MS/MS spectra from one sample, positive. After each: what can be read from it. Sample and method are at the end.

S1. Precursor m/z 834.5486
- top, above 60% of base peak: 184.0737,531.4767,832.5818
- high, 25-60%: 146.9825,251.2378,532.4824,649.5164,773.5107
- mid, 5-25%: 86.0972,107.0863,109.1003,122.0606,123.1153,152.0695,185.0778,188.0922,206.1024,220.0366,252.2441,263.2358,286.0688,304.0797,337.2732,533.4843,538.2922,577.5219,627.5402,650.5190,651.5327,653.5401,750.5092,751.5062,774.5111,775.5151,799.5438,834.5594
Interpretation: By mass alone: 122.0606 C7H8NO+, 107.0863 C8H11+, 86.0972 C5H12N+. No formula scored well. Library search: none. Elutes at 10.2 min.

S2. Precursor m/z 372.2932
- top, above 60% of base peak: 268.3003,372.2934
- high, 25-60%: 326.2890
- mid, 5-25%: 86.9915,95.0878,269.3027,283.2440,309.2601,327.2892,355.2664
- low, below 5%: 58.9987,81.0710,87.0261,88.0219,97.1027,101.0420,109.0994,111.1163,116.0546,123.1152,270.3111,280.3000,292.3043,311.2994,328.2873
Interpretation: C21H42NO2S+; most likely C21H41NO2S as [M+H]+. No structure assigned. This scan alone may not settle the call. (p = 0.85). Elutes at 8.8 min.
Annotated peaks: 87.0261 = C4H7S+; 268.3003 = C18H38N+; 326.2890 = C20H40NS+ loss of CH2O2; 372.2934 = C21H42NO2S+ (precursor)
Possible structures for C21H41NO2S [M+H]+ (probability): CCCCCCCCCCCCCCCCCC1NC(C(=O)O)CS1 (in silico), p=16%; not listed, p=84%

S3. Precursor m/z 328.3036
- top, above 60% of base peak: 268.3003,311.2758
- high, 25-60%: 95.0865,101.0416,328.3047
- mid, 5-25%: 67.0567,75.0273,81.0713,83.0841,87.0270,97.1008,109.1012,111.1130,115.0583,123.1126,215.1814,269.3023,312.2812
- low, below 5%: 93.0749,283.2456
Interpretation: C20H42NS+; most likely C20H41NS as [M+H]+. No structure assigned. (p = 0.80). Elutes at 8.4 min.
Annotated peaks: 75.0273 = C3H7S+; 87.0270 = C4H7S+; 95.0865 = C7H11+; 97.1008 = C7H13+; 101.0416 = C5H9S+; 109.1012 = C8H13+; 115.0583 = C6H11S+; 268.3003 = C18H38N+ loss of C2H4S; 328.3047 = C20H42NS+ (precursor)

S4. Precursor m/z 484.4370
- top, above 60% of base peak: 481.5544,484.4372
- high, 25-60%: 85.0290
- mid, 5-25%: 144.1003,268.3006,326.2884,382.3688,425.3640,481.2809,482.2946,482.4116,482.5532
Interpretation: Tentative composition C29H58NO4+. Elutes at 9.9 min.

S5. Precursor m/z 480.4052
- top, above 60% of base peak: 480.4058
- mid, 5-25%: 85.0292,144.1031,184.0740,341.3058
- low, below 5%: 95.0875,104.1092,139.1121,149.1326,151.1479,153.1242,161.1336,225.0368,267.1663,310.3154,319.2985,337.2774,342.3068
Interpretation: Tentative composition C29H54NO4+. Class: Fatty Acyls. (p = 0.81). Elutes at 8.3 min.
Annotated peaks: 85.0292 = C4H5O2+; 139.1121 = C9H15O+; 144.1031 = C7H14NO2+; 149.1326 = C11H17+; 151.1479 = C11H19+; 161.1336 = C12H17+; 341.3058 = C21H41O3+; 480.4058 = C29H54NO4+ (precursor)

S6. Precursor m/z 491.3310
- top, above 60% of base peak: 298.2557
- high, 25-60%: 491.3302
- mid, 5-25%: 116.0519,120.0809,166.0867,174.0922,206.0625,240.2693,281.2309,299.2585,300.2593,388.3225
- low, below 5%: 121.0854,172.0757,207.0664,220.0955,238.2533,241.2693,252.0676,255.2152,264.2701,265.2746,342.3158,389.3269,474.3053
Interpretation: C28H47N2O3S+; most likely C28H46N2O3S as [M+H]+. No structure assigned. Elutes at 9.4 min.

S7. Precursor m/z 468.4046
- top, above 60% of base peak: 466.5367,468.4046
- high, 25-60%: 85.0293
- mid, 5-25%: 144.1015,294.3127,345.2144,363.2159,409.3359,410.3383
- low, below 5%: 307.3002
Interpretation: Tentative composition C28H54NO4+. Elutes at 8.3 min.

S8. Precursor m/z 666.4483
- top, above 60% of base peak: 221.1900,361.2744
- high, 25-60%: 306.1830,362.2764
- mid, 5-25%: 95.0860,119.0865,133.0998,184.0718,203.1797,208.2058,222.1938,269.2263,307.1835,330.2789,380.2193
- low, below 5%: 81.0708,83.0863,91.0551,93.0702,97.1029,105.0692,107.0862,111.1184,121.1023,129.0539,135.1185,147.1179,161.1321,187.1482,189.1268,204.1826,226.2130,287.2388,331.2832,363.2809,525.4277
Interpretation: By mass alone: 119.0865 C9H11+, 95.0860 C7H11+. No formula scored well. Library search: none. Elutes at 9.6 min.

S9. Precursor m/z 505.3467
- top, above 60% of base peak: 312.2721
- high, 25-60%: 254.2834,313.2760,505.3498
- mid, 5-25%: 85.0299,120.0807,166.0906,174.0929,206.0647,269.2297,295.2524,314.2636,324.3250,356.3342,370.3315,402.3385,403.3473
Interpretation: C29H49N2O3S+; most likely C29H48N2O3S as [M+H]+. No structure assigned. Elutes at 9.6 min.

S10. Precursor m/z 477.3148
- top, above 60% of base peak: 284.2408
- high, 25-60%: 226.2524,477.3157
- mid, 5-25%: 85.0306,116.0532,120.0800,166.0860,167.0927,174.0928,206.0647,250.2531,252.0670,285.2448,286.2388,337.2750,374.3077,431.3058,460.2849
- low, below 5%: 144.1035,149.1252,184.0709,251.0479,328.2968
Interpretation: C27H45N2O3S+; most likely C27H44N2O3S as [M+H]+. No structure assigned. Elutes at 9.1 min.

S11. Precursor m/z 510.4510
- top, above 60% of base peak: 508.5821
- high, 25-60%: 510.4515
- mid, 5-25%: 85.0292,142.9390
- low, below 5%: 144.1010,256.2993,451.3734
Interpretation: Tentative composition C31H60NO4+. Elutes at 9.9 min.

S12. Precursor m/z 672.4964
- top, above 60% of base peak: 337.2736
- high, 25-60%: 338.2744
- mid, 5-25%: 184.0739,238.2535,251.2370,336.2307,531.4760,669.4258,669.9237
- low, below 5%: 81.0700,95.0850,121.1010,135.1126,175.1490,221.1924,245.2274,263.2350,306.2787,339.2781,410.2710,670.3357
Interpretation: Ion formula C37H71NO7P+; adduct and structure open. Elutes at 10.8 min.

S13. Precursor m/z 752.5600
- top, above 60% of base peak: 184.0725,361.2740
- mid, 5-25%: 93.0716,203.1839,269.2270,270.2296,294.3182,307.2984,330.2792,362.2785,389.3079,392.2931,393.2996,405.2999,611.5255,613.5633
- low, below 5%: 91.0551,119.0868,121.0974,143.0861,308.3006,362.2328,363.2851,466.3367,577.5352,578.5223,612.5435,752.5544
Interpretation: Ion formula C43H79NO7P+; adduct and structure open. Elutes at 8.8 min.

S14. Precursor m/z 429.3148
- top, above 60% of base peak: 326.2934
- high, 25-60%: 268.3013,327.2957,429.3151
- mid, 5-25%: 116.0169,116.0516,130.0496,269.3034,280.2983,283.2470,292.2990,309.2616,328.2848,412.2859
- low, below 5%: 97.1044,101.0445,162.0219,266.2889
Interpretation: C23H45N2O3S+; most likely C23H44N2O3S as [M+H]+. No structure assigned. (p = 0.76). Elutes at 9.1 min.
Annotated peaks: 116.0169 = C4H6NOS+; 130.0496 = C5H8NO3+; 268.3013 = C18H38N+; 283.2470 = C18H35S+; 309.2616 = C20H37S+; 429.3151 = C23H45N2O3S+ (precursor)
Possible structures for C23H44N2O3S [M+H]+ (probability): CCCCCCCCCCCCCCCCCC1NC(C(=O)NCC(=O)O)CS1 (in silico), p=10%; CCCCCCCCC=CCCCCCCCCNC(CS)C(=O)NCC(=O)O (in silico), p=7%; not listed, p=83%

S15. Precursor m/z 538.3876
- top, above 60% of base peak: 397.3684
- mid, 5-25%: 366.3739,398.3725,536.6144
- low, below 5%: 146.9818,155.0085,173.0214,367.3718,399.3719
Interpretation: A weak lead: LPE 22:0, C27H56NO7P, [M+H]+. (p = 0.67). Elutes at 8.9 min.
Annotated peaks: 366.3739 = C24H48NO+; 397.3684 = C25H49O3+

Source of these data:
Source given for the study: food metagenome
MS platform: maXis
Study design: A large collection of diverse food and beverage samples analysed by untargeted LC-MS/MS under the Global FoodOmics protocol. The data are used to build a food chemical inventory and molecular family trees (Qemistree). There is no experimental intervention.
Material: beef heart 7
Method: dilution 5x
Data set: GFOP - subsets - Qemistree
